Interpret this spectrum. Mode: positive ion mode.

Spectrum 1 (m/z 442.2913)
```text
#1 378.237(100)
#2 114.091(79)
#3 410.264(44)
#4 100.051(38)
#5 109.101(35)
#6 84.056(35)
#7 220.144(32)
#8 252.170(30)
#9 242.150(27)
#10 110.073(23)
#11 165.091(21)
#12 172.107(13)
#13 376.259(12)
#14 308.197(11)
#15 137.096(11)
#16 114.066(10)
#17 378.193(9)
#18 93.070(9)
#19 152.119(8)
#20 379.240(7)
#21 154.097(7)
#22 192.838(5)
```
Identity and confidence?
By mass alone: 154.097 C7H12N3O+, 114.091 C6H12NO+, 114.066 C4H8N3O+, 109.101 C8H13+, 100.051 C3H6N3O+, 93.070 C7H9+. Retention time: 169 s.

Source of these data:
Source: Euphorbiaceae
MS platform: Q-Exactive Plus
Preparation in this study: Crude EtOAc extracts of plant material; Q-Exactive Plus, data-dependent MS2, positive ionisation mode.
Sample: method: Q-Exactive Plus, ddMS2, positive mode; setting: New Caledonia; material: plant crude extract; extract: ethyl acetate
Study: New Caledonian Euphorbiaceae part1
Keywords: euphorbiaceae, new-caledonia
